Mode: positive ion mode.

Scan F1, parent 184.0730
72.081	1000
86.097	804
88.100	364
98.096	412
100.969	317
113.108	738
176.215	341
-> Composition C5H15NO4P+; not identified further. A better scan would help confirm this. The spectrum may be mixed. tR 11.0 min. Energy setting: 50.

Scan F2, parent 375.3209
74.024	99 [C2H4NO2+]
84.081	878 [C5H10N+]
86.096	1000 [C5H12N+]
129.102	266 [C6H13N2O+]
130.086	492 [C6H12NO2+]
147.113	450 [C6H15N2O2+]
155.118	64 [C8H15N2O+]
201.123	310 [C9H17N2O3+]
260.197	219
-> Composition C20H43N2O4+; not identified further. A better scan would help confirm this. The spectrum may be mixed. tR 11.0 min. Energy setting: 50.

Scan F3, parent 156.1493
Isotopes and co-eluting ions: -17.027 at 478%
54.338	303
71.631	289
78.015	295
111.092	452 [C6H11N2+ (C2H7N lost)]
113.108	1000 [C6H13N2+ (C2H5N lost)]
147.205	343
-> Ion C8H18N3+, likely [M+H]+ of C8H17N3; structure open. tR 11.1 min. Energy setting: 50.
Ranked candidates for C8H17N3 [M+H]+: 1-Ethyl-3-(3-dimethylaminopropyl)carbodiimide, CCN=C=NCCCN(C)C 0.41 | 2-(2-propyl-4,5-dihydroimidazol-1-yl)ethanamine, CCCC1=NCCN1CCN 0.04 | not listed 0.55

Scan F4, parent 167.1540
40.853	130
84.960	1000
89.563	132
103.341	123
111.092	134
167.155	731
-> Reads as inorganic or metal-containing ion. A better scan would help confirm this. The spectrum may be mixed. tR 11.1 min. Energy setting: 50.

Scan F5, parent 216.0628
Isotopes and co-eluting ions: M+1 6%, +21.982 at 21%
56.948	261
86.096	1000 [C5H12N+]
100.075	309 [C5H10NO+]
110.849	253
-> Tentative composition C5H15NO6P+. tR 11.0 min. Energy setting: 50.

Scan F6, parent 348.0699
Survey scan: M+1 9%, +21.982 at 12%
75.473	66
97.028	70 [C5H5O2+]
116.829	53
136.062	1000 [C5H6N5+]
175.543	56
243.511	53
273.057	47
-> Tentatively adenosine 5'-monophosphate, Nc1ncnc2c1ncn2C1OC(COP(=O)(O)O)C(O)C1O or a related isomer (C10H14N5O7P, [M+H]+). tR 11.1 min. Energy setting: 50.
Ranked candidates for C10H14N5O7P [M+H]+: adenosine 5'-monophosphate, Nc1ncnc2c1ncn2C1OC(COP(=O)(O)O)C(O)C1O 0.48 | 2'-Adenylic acid, Nc1ncnc2c1ncn2C1OC(CO)C(O)C1OP(=O)(O)O 0.11 | 3'-AMP, Nc1ncnc2c1ncn2C1OC(CO)C(OP(=O)(O)O)C1O 0.04 | N=c1ncn(C2OC(COP(=O)(O)O)C(O)C2O)c2nc[nH]c12 0.03 | not listed 0.34

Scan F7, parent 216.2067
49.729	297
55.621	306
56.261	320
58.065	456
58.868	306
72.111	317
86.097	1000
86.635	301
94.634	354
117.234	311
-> Ion C11H26N3O+, likely [M+H]+ of C11H25N3O; structure open. Some main peaks are unassigned, so the spectrum may be mixed. The spectrum may be mixed. tR 11.1 min. Energy setting: 50.

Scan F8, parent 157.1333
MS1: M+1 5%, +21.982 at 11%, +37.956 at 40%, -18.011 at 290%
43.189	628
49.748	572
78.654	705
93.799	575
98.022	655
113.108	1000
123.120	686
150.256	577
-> Tentative composition C8H17N2O+. Some main peaks are unassigned, so the spectrum may be mixed. tR 11.1 min. Energy setting: 50.

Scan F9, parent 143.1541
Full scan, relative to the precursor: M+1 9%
41.372	112
45.252	120
48.746	129
55.054	167 [C4H7+ (C4H12N2 lost)]
69.540	118
72.081	527 [C4H10N+ (C4H9N lost)]
74.736	115
77.801	125
79.620	120
100.112	1000 [C6H14N+ (C2H5N lost)]
105.522	119
-> Composition C8H19N2+; not identified further. tR 11.1 min. Energy setting: 50.

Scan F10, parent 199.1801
53.078	165
60.081	464 [C3H10N+]
61.084	180
74.097	1000 [C4H12N+]
95.060	1000 [C5H7N2+]
96.057	226
96.064	999
155.138	231
181.989	163
199.181	170 [C11H23N2O+ (precursor)]
-> Tentative composition C11H23N2O+. The spectrum may be mixed. tR 11.0 min. Energy setting: 50.

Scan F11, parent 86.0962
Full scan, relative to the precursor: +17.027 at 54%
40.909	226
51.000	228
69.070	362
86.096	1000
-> Composition C5H12N+; not identified further. May be an in-source fragment. tR 11.0 min. Energy setting: 50.

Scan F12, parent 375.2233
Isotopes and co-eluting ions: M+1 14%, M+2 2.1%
74.024	100 [C2H4NO2+]
84.081	924 [C5H10N+]
86.096	1000 [C5H12N+]
129.102	254 [C6H13N2O+]
130.086	454 [C6H12NO2+]
147.113	451 [C6H15N2O2+]
155.117	45 [C8H15N2O+]
184.098	64
201.123	353 [C9H17N2O3+]
260.197	209 [C12H26N3O3+]
375.223	202 [C16H31N4O6+ (precursor)]
-> Tentatively aspartylisoleucyllysine, CCC(C)C(NC(=O)C(N)CC(=O)O)C(=O)NC(CCCCN)C(=O)O or a related isomer (C16H30N4O6, [M+H]+). tR 11.1 min. Energy setting: 50.
Ranked candidates for C16H30N4O6 [M+H]+: aspartylleucyllysine, CC(C)CC(NC(=O)C(N)CC(=O)O)C(=O)NC(CCCCN)C(=O)O 0.10 | aspartylisoleucyllysine, CCC(C)C(NC(=O)C(N)CC(=O)O)C(=O)NC(CCCCN)C(=O)O 0.09 | not listed 0.81

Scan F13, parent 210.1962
81.146	685
139.123	1000 [C8H15N2+ (C4H9N lost)]
-> Composition C12H24N3+; not identified further. A better scan would help confirm this. tR 11.1 min. Energy setting: 50.

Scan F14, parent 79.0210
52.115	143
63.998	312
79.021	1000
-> Likely Dimethyl sulfoxide, C[S+](C)[O-] (C2H6OS, [M+H]+). A better scan would help confirm this. tR 11.0 min. Energy setting: 50.
Ranked candidates for C2H6OS [M+H]+: Dimethyl sulfoxide, C[S+](C)[O-] 0.84 | not listed 0.16

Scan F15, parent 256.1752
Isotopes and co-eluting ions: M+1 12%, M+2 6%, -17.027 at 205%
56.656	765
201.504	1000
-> Composition C10H26NO6+; not identified further. Another ion of the same compound would help confirm this. Some main peaks are unassigned, so the spectrum may be mixed. tR 11.0 min. Energy setting: 50.

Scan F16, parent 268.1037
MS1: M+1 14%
52.839	87
61.165	93
92.832	102
136.062	1000 [C5H6N5+]
188.137	111
-> Composition C10H14N5O4+; not identified further. A better scan would help confirm this. tR 11.1 min. Energy setting: 50.
Ranked candidates for C10H13N5O4 [M+H]+: 2-(hydroxymethyl)-5-(2-imino-1H-purin-9-yl)oxolane-3,4-diol, N=c1nc2c(c[nH]1)ncn2C1OC(CO)C(O)C1O 0.12 | Adenosine, Nc1ncnc2c1ncn2C1OC(CO)C(O)C1O 0.04 | 2-(6-aminopurin-9-yl)oxane-3,4,5-triol, Nc1ncnc2c1ncn2C1OCC(O)C(O)C1O 0.03 | not listed 0.81

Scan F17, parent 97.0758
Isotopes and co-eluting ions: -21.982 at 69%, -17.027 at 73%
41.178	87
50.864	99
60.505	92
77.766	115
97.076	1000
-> Composition C5H9N2+; not identified further. A better scan would help confirm this. tR 11.1 min. Energy setting: 50.

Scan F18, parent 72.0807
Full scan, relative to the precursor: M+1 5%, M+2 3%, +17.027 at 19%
44.049	152 [C2H6N+ (C2H4 lost)]
55.054	479 [C4H7+ (NH3 lost)]
72.081	1000 [C4H10N+ (precursor)]
-> Ion C4H10N+, likely [M+H]+ of C4H9N; structure open. tR 11.1 min. Energy setting: 50.
Ranked candidates: Pyrrolidine, C1CCNC1 as [M+H]+ 0.22 | 1-aminobutan-2-ol, CCC(O)CN as [M+H-H2O]+ 0.03 | not listed 0.75

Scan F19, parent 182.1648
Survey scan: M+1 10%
72.846	255
73.150	228
111.091	310 [C6H11N2+ (C4H9N lost)]
139.123	1000 [C8H15N2+ (C2H5N lost)]
-> Composition C10H20N3+; not identified further. tR 11.0 min. Energy setting: 50.

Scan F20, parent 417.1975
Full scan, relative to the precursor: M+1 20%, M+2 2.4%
72.081	215 [C4H10N+]
81.034	324 [C5H5O+]
84.081	251 [C5H10N+]
95.060	334 [C5H7N2+]
110.071	1000 [C5H8N3+]
150.092	509 [C9H12NO+]
156.077	676 [C6H10N3O2+]
180.102	397 [C10H14NO2+]
190.098	235 [C10H12N3O+]
198.114	159 [C13H14N2+•]
216.124	291
220.109	273 [C13H16O3+•]
264.100	165
333.155	712
345.154	146
363.166	360 [C17H23N4O5+ (3 H2O lost)]
381.181	139
391.438	145
-> Tentatively CC(C)C(NCC1(O)OCC(O)C(O)C1O)C(=O)NC(Cc1cnc[nH]1)C(=O)O or a related isomer (C17H28N4O8, [M+H]+). Class: Carboxylic acids and derivatives. tR 11.0 min. Energy setting: 50.
Ranked candidates for C17H28N4O8 [M+H]+: CC(C)C(NCC1(O)OCC(O)C(O)C1O)C(=O)NC(Cc1cnc[nH]1)C(=O)O 0.09 | CC(C)C(NCC(=O)C(O)C(O)C(O)CO)C(=O)NC(Cc1cnc[nH]1)C(=O)O (in silico) 0.07 | CC(C)C(NCC1(O)OC(CO)C(O)C1O)C(=O)NC(Cc1cnc[nH]1)C(=O)O 0.06 | not listed 0.78

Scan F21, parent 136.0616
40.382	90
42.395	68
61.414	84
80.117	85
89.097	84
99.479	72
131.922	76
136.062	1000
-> Composition C5H6N5+; not identified further. A better scan would help confirm this. tR 11.1 min. Energy setting: 50.

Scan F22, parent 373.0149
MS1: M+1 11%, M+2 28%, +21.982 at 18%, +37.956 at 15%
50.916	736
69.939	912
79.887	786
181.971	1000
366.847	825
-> Reads as inorganic or metal-containing ion. tR 11.1 min. Energy setting: 50.

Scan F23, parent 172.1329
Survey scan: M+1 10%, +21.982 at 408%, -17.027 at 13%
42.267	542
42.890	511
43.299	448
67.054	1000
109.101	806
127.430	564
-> Composition C9H18NO2+; not identified further. Some main peaks are unassigned, so the spectrum may be mixed. tR 11.0 min. Energy setting: 50.

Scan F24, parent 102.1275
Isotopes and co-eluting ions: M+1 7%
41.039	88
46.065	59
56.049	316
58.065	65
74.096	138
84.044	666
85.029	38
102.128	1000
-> Composition C6H16N+; not identified further. tR 11.0 min. Energy setting: 50.

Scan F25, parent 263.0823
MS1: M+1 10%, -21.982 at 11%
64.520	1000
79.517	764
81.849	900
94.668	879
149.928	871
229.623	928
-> Composition C8H20KN2O3S+; not identified further. Another ion of the same compound would help confirm this. Some main peaks are unassigned, so the spectrum may be mixed. tR 11.1 min. Energy setting: 50.

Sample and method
MS platform: Thermo Orbitrap Exploris 240
Run type: pooled QC
Run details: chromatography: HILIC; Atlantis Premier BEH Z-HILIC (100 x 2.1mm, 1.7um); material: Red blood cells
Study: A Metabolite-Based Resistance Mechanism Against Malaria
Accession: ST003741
